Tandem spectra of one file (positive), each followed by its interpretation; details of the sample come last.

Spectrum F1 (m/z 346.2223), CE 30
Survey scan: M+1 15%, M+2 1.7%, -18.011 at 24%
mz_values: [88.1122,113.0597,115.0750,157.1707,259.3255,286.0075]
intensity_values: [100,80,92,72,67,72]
label: ["C5H14N+","C6H9O2+","C6H11O2+",null,null,null]
ID: Ion formula probably C17H32NO6+. Confidence 0.51. Eluted at 29.5 min.

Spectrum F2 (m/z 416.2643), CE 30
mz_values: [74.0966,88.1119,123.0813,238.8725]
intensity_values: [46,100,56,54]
label: ["C4H12N+","C5H14N+",null,null]
ID: Ion formula probably C21H38NO7+. Another ion of the same compound would help confirm this. Confidence 0.72. The spectrum may be mixed. Eluted at 29.5 min.

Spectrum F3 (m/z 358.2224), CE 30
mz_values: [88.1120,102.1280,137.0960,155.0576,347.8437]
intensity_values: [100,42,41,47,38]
label: ["C5H14N+","C6H16N+","C9H13O+","C7H9NO3+•",null]
ID: Ion formula probably C18H32NO6+. A better scan would help confirm this. Confidence 0.86. The spectrum may be mixed. Eluted at 29.5 min.

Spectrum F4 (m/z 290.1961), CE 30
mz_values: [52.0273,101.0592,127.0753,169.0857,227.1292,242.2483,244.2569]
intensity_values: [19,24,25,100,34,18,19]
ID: Ion formula probably C14H28NO5+. A better scan would help confirm this. Some main peaks are unassigned, so the spectrum may be mixed. The spectrum may be mixed. Eluted at 29.5 min.

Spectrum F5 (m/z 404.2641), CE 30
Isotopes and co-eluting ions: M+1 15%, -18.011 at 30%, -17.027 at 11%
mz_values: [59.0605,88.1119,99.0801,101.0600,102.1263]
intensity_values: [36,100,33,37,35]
label: [null,"C5H14N+","C6H11O+","C5H9O2+",null]
ID: Ion formula probably C20H38NO7+. A better scan would help confirm this. Confidence 0.88. Eluted at 29.5 min.

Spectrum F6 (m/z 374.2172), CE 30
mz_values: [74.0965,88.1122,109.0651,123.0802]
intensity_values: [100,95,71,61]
label: ["C4H12N+","C5H14N+","C7H9O+","C8H11O+"]
ID: Ion formula probably C18H32NO7+. A better scan would help confirm this. Confidence 0.71. The spectrum may be mixed. Eluted at 29.5 min.

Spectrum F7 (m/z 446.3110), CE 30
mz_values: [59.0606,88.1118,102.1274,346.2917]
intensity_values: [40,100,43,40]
label: [null,"C5H14N+","C6H16N+",null]
ID: Ion formula probably C23H44NO7+. A better scan would help confirm this. Confidence 0.72. The spectrum may be mixed. Eluted at 29.5 min.

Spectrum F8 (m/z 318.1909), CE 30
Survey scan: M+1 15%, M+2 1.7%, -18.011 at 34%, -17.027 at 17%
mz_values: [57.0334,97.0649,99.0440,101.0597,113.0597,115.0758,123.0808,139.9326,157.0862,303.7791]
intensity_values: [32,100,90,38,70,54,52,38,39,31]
label: ["C3H5O+","C6H9O+","C5H7O2+","C5H9O2+","C6H9O2+","C6H11O2+","C8H11O+",null,"C8H13O3+",null]
ID: Ion formula probably C15H28NO6+. Confidence 0.87. Eluted at 29.5 min.

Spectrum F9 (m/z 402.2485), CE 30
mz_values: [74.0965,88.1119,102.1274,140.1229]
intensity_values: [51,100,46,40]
label: ["C4H12N+","C5H14N+","C6H16N+",null]
ID: Ion formula probably C20H36NO7+. Confidence 0.52. The spectrum may be mixed. Eluted at 29.5 min.

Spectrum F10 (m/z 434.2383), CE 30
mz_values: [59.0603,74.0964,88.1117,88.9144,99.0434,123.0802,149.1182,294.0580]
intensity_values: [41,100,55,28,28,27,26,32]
label: [null,"C4H12N+","C5H14N+",null,"C5H7O2+","C8H11O+",null,null]
ID: Ion formula probably C20H36NO9+. A better scan would help confirm this. Confidence 0.77. The spectrum may be mixed. Eluted at 29.5 min.

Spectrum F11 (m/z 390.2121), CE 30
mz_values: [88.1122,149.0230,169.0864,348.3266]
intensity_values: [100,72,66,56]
label: ["C5H14N+","C8H5O3+","C9H13O3+",null]
ID: Ion formula probably C18H32NO8+. Confidence 0.52. The spectrum may be mixed. Eluted at 29.5 min.

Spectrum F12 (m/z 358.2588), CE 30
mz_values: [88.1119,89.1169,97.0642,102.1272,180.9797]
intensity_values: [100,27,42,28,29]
label: ["C5H14N+",null,"C6H9O+","C6H16N+",null]
ID: Ion formula probably C19H36NO5+. Confidence 0.51. The spectrum may be mixed. Eluted at 29.5 min.

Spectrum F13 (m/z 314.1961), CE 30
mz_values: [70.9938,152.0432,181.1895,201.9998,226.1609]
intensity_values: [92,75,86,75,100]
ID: Ion formula probably C16H28NO5+. Another ion of the same compound would help confirm this. Some main peaks are unassigned, so the spectrum may be mixed. The spectrum may be mixed. Eluted at 29.5 min.

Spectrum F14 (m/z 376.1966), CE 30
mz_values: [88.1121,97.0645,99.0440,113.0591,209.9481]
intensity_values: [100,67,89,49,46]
label: ["C5H14N+","C6H9O+","C5H7O2+","C6H9O2+",null]
ID: Ion formula probably C17H30NO8+. Confidence 0.57. The spectrum may be mixed. Eluted at 29.5 min.

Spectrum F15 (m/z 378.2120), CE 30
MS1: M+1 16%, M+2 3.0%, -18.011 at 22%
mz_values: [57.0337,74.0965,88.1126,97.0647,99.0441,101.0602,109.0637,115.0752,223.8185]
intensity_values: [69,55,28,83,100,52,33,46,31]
label: ["C3H5O+","C4H12N+","C5H14N+","C6H9O+","C5H7O2+","C5H9O2+","C7H9O+","C6H11O2+",null]
ID: Ion formula probably C17H32NO8+. Confidence 0.75. Eluted at 29.5 min.
Structure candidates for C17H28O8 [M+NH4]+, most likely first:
C(OCC(COCC1CO1)(COCC1CO1)COCC1CO1)C1CO1 0.11
none of these 0.89

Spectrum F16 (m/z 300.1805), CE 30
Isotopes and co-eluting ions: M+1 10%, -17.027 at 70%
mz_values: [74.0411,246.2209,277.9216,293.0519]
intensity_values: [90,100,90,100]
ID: Ion formula probably C15H26NO5+. Some main peaks are unassigned, so the spectrum may be mixed. Eluted at 29.5 min.

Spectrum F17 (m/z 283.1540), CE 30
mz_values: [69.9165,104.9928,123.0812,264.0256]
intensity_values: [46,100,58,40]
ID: Ion formula C15H23O5+; adduct and structure open. Possibly formed in the source. Some main peaks are unassigned, so the spectrum may be mixed. The spectrum may be mixed. Eluted at 29.5 min.

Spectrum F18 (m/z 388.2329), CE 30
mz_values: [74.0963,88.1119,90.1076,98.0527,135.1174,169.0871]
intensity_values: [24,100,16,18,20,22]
label: ["C4H12N+","C5H14N+",null,null,"C10H15+",null]
ID: Ion formula probably C19H34NO7+. A better scan would help confirm this. Confidence 0.86. The spectrum may be mixed. Eluted at 29.5 min.

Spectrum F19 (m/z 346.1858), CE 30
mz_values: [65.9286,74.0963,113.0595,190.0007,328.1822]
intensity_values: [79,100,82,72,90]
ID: Ion formula probably C16H28NO7+. A better scan would help confirm this. Some main peaks are unassigned, so the spectrum may be mixed. The spectrum may be mixed. Eluted at 29.5 min.

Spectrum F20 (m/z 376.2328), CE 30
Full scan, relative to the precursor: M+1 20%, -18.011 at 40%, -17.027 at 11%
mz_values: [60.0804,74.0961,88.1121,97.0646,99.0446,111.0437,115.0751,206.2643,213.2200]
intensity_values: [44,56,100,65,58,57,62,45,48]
label: ["C3H10N+","C4H12N+","C5H14N+","C6H9O+","C5H7O2+","C6H7O2+","C6H11O2+",null,"C14H29O+"]
ID: Ion formula probably C18H34NO7+. Confidence 0.73. Eluted at 29.5 min.

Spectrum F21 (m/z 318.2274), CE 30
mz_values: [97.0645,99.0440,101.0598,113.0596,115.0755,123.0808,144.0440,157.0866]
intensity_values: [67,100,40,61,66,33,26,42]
label: ["C6H9O+","C5H7O2+","C5H9O2+","C6H9O2+","C6H11O2+","C8H11O+",null,null]
ID: Ion formula probably C16H32NO5+. Confidence 0.83. The spectrum may be mixed. Eluted at 29.5 min.

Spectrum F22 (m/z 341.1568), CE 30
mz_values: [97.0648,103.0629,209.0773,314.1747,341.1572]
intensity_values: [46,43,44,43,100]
label: ["C6H9O+",null,"C9H14NaO4+",null,"C15H26NaO7+ (precursor)"]
ID: Ion formula probably C15H26NaO7+. Another ion of the same compound would help confirm this. Confidence 0.89. The spectrum may be mixed. Eluted at 29.5 min.

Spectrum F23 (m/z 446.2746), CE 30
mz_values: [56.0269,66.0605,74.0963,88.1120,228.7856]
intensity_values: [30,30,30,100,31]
label: [null,null,"C4H12N+","C5H14N+",null]
ID: Ion formula probably C22H40NO8+. A better scan would help confirm this. Confidence 0.83. The spectrum may be mixed. Eluted at 29.5 min.

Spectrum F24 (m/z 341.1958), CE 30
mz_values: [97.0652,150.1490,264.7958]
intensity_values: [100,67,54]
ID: Ion formula probably C18H29O6+. A better scan would help confirm this. The spectrum may be mixed. Eluted at 29.5 min.

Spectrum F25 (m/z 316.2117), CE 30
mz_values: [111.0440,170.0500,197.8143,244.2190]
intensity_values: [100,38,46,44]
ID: Ion formula C16H30NO5+; adduct and structure open. Some main peaks are unassigned, so the spectrum may be mixed. The spectrum may be mixed. Eluted at 29.5 min.

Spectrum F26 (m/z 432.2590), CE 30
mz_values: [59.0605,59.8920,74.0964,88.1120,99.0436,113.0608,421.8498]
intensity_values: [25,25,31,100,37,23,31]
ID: Small ions: 99.0436 C5H7O2+, 88.1120 C5H14N+, 74.0964 C4H12N+, 59.0605 C2H7N2+. Formula: undetermined. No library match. The spectrum may be mixed. Eluted at 29.5 min.

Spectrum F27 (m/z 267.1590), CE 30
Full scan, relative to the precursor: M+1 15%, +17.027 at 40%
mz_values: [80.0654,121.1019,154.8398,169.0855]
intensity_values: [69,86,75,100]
label: [null,"C9H13+",null,"C9H13O3+"]
ID: Ion formula probably C15H23O4+. Confidence 0.77. Eluted at 29.5 min.

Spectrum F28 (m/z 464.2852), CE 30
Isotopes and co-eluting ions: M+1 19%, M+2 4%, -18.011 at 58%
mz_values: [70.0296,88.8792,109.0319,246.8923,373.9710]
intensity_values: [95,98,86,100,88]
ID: Ion formula probably C22H42NO9+. Another ion of the same compound would help confirm this. Some main peaks are unassigned, so the spectrum may be mixed. Eluted at 29.5 min.

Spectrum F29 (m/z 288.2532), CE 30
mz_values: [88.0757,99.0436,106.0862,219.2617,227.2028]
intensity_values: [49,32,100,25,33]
label: ["C4H10NO+","C5H7O2+","C4H12NO2+",null,null]
ID: [M+H]+ of C16H33NO3; probably Lauryl diethanolamide, CCCCCCCCCCCC(=O)N(CCO)CCO or a near isomer. Confidence 0.80. The spectrum may be mixed. Eluted at 29.5 min.
Structure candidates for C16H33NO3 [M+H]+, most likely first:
Lauryl diethanolamide, CCCCCCCCCCCC(=O)N(CCO)CCO 0.49
none of these 0.51

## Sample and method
Source: Caenorhabditis elegans
Acquired on: Thermo Orbitrap ID-X Tribrid
Sample metadata: material: whole worms (day 1 adults); method: positive mode lipidomics, C18; genotype: wild type; medium: NGM plates with OP50, 51 mM NaCl; time: day 1 adult; sample source: C.Elegans tissue
Title: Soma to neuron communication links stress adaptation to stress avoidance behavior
